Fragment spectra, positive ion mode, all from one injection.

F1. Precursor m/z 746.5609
strong (>30%): 59.0498 [C3H7O+]
medium (5-30%): 55.0541 [C4H7+] 57.0348 71.0851 [C5H11+] 73.0296 115.0752 [C6H11O2+] 117.0906 [C6H13O2+] 175.1317 [C9H19O3+]
weak (<5%): 60.0533 80.0561 125.0891 127.0864 238.1776 347.1710
-> Ion C37H80NO13+, likely [M+NH4]+ of C37H76O13; structure open. Class: Organooxygen compounds. RT 9.5 min.
Possible structures for C37H76O13 [M+NH4]+ (probability): COC(C)COC(C)COC(C)COC(C)COC(C)COC(C)COC(C)COC(C)COC(C)COC(C)COC(C)COC(C)CO: 0.34; COCC(C)OCC(C)OCC(C)OCC(C)OCC(C)OCC(C)OCC(C)OCC(C)OCC(C)OCC(C)OCC(C)OCC(C)O (in silico): 0.05; COC(C)COC(C)COC(C)COC(C)COC(C)COC(C)COC(C)COC(C)COC(C)COC(C)COC(C)COOC(C)C: 0.04; something else: 0.57

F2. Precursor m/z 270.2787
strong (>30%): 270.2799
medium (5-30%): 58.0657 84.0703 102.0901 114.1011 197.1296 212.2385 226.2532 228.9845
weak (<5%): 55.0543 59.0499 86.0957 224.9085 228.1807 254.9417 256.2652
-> Tentative composition C17H36NO+. RT 9.5 min.

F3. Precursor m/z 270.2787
strong (>30%): 57.0703 [C4H9+] 58.0661
medium (5-30%): 59.0690 70.0661 71.0731 84.0806 [C5H10N+] 160.0809 168.0883 197.1338
weak (<5%): 95.0492 172.1170 255.0765
-> Tentative composition C17H36NO+. A better scan would help confirm this. RT 9.5 min.

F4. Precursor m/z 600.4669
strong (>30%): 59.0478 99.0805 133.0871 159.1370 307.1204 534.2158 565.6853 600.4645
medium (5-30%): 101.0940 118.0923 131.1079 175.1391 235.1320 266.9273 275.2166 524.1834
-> Ion formula C30H66NO10+; adduct and structure open. RT 9.5 min.

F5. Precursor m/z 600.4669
strong (>30%): 59.0496 [C3H7O+]
medium (5-30%): 57.0345 60.0534 88.0473 101.0972 157.1246 213.1668 309.1735 317.1015
weak (<5%): 89.0610 270.2757
-> [M+NH4]+ of C30H62O10; probably Polidocanol, CCCCCCCCCCCCOCCOCCOCCOCCOCCOCCOCCOCCOCCO or a near isomer. A better scan would help confirm this. RT 9.5 min.
Possible structures for C30H62O10 [M+NH4]+ (probability): Polidocanol, CCCCCCCCCCCCOCCOCCOCCOCCOCCOCCOCCOCCOCCO: 0.35; CCCCCCCCOCCOCCOCCOCCOCCOCCOCCOCCOCCOCCCC: 0.06; CCCCCCOCCOCCOCCOCCOCCOCCOCCOCCOCCOCCCCCC: 0.03; something else: 0.56

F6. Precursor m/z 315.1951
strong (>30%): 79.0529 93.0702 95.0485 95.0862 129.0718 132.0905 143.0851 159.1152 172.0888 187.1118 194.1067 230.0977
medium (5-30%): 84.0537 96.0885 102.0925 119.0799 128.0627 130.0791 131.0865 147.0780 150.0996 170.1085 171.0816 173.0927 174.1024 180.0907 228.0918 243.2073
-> Ion C20H27O3+, likely [M+H]+ of C20H26O3; structure open. RT 9.5 min.

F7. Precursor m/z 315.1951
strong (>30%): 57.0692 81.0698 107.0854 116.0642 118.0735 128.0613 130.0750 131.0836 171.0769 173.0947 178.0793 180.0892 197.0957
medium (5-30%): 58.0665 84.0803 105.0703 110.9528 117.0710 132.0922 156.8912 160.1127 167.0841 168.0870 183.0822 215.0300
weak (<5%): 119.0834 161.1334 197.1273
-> Low-mass fragments fit 107.0854 C8H11+, 105.0703 C8H9+, 84.0803 C5H10N+, 81.0698 C6H9+, 57.0692 C4H9+. Commonly read as 84.0803 (lysine or pipecolate immonium), though other structures fit. RT 9.5 min.

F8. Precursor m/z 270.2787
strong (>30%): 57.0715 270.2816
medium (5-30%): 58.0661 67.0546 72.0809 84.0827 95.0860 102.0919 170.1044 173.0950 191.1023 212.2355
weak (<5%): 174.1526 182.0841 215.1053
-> Low-mass fragments fit 102.0919 C5H12NO+, 72.0809 C4H10N+, 67.0546 C5H7+. RT 9.5 min.

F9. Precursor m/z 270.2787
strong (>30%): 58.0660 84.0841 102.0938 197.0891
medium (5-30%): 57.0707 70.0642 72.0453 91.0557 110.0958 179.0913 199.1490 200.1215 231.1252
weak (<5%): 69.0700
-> Tentative composition C17H36NO+. A better scan would help confirm this. RT 9.5 min.

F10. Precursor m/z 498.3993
strong (>30%): 57.0703 [C4H9+] 59.0494 [C3H7O+] 87.0820 101.0972 117.0915 [C6H13O2+] 133.0883 239.1486 [C10H23O6+]
medium (5-30%): 85.1017 [C6H13+] 89.0600 [C4H9O2+] 177.1145 [C11H15NO+•] 283.1769 286.2686 294.0588 302.0435 310.1954 327.1988 [C14H31O8+] 461.1242 482.3795
weak (<5%): 159.1377 287.2602 349.2508
-> Tentative composition C25H56NO8+. A better scan would help confirm this. RT 9.5 min.

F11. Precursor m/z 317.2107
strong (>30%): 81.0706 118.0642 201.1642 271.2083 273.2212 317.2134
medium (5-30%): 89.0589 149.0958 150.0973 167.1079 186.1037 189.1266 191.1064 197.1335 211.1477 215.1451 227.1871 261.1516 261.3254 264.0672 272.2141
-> Neutral losses: CO2 to 273.2212. Low-mass fragments fit 89.0589 C4H9O2+, 81.0706 C6H9+. Commonly read as 89.0589 (polyethylene glycol unit), though other structures fit. RT 9.5 min.

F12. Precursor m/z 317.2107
strong (>30%): 53.0391 [C4H5+] 83.0872 91.0545 [C7H7+] 93.0697 [C7H9+] 98.0369 107.0499 [C7H7O+] 109.1044 118.0863 131.0855 [C10H11+] 149.0966 [C10H13O+] 215.1252 227.1416 [C16H19O+ loss of C4H10O2] 233.1163 [C14H17O3+ loss of C6H12] 241.1979 243.2101 [C18H27+ loss of C2H2O3] 277.1174
medium (5-30%): 83.0506 90.0386 95.0863 [C7H11+] 107.0865 111.0449 [C6H7O2+] 122.1064 137.1356 147.0792 [C10H11O+] 147.1178 168.0929 [C13H12+•] 210.1390 [C16H18+•] 256.1884
-> Ion formula C20H29O3+; adduct and structure open. RT 9.5 min.
Possible structures for C20H28O3 [M+H]+ (probability): 5,6-epoxyretinoate, CC(C=CC12OC1(C)CCCC2(C)C)=CC=CC(C)=CC(=O)O: 0.23; Cinerin i, CC=CCC1=C(C)C(OC(=O)C2C(C=C(C)C)C2(C)C)CC1=O: 0.09; 15-deoxy-PGJ2, CCCCCC=CC=C1C(=O)C=CC1CC=CCCCC(=O)O: 0.04; something else: 0.64

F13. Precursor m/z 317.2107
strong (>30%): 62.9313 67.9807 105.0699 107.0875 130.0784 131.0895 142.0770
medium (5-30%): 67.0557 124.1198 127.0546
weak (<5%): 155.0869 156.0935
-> Tentative composition C20H29O3+. RT 9.5 min.

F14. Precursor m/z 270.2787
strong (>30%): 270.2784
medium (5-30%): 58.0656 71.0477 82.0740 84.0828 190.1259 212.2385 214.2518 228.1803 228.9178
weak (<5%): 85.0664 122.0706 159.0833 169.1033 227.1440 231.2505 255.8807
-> Tentative composition C17H36NO+. A better scan would help confirm this. RT 9.5 min.

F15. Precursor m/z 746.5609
strong (>30%): 59.0493 [C3H7O+] 117.0904 [C6H13O2+] 175.1338 [C9H19O3+] 746.5626 [precursor]
medium (5-30%): 57.0333 [C3H5O+] 73.0645 [C4H9O+] 87.0812 [C5H11O+] 89.0575 100.1117 101.0975 106.9486 159.1378 [C9H19O2+] 233.1758 [C12H25O4+] 266.9293 505.8086 524.3813 730.5308 [C36H76NO13+ loss of CH4] 739.4849
weak (<5%): 291.2171 [C15H31O5+] 349.2548 407.3027 439.3218
-> Tentative composition C37H80NO13+. Class: Organooxygen compounds. A better scan would help confirm this. RT 9.5 min.

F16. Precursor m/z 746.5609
strong (>30%): 59.0494 [C3H7O+]
medium (5-30%): 57.0331 [C3H5O+] 60.0529 71.0853 [C5H11+] 73.0653 [C4H9O+] 89.0594 [C4H9O2+] 99.0804 [C6H11O+] 124.0793
weak (<5%): 83.0844 117.0925 118.0944 131.1048 132.1107 184.0748 [C12H10NO+]
-> Ion C37H80NO13+, likely [M+NH4]+ of C37H76O13; structure open. Class: Organooxygen compounds. A better scan would help confirm this. RT 9.5 min.
Possible structures for C37H76O13 [M+NH4]+ (probability): COC(C)COC(C)COC(C)COC(C)COC(C)COC(C)COC(C)COC(C)COC(C)COC(C)COC(C)COC(C)CO: 0.25; COCC(C)OCC(C)OCC(C)OCC(C)OCC(C)OCC(C)OCC(C)OCC(C)OCC(C)OCC(C)OCC(C)OCC(C)O (in silico): 0.03; COC(C)COC(C)COC(C)COC(C)COC(C)COC(C)COC(C)COC(C)COC(C)COC(C)COC(C)COOC(C)C: 0.03; something else: 0.69

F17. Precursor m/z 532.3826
strong (>30%): 57.0699 [C4H9+ from *C(C)(C)C] 89.0594 121.0640 [C8H9O+]
medium (5-30%): 81.0298 81.0719 87.0432 [C4H7O2+] 103.0381 [C4H7O3+] 103.0492 133.0861 134.0857 208.1427 233.1876 234.1929 277.2151 [C18H29O2+ from *CCOCCOc1ccc(C(C)(C)CC(C)(C)C)cc1] 529.3364
weak (<5%): 165.0901 429.2401
-> [M+NH4]+ of C28H50O8, probably CC(C)(C)CC(C)(C)c1ccc(OCCOCCOCCOCCOCCOCCOCCO)cc1. Class: Benzene and substituted derivatives. RT 9.5 min.
Possible structures for C28H50O8 [M+NH4]+ (probability): CC(C)(C)CC(C)(C)c1ccc(OCCOCCOCCOCCOCCOCCOCCO)cc1: 0.75; something else: 0.25

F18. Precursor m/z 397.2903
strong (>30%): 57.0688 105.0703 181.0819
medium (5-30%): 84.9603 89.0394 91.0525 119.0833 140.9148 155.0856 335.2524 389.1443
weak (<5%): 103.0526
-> Low-mass fragments fit 155.0856 C12H11+, 105.0703 C8H9+, 89.0394 C7H5+. RT 9.6 min.

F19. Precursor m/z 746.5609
strong (>30%): 59.0499 [C3H7O+] 175.1337 [C9H19O3+] 746.5567 [precursor]
medium (5-30%): 73.0646 [C4H9O+] 101.0937 117.0900 [C6H13O2+] 118.0950 131.1062 [C7H15O2+] 193.1449 [C12H19NO+•] 233.1723 349.2571 [C18H37O6+] 350.2622 [C25H34O+•] 407.2947 [C28H39O2+] 408.3053 466.3439 669.3348 703.0239 729.5267 729.9937
weak (<5%): 176.1352
-> Tentative composition C37H80NO13+. Class: Organooxygen compounds. A better scan would help confirm this. RT 9.6 min.

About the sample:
Mass spectrometer: 6545 Q-TOF LC/MS
Run details: run type: blank
Title: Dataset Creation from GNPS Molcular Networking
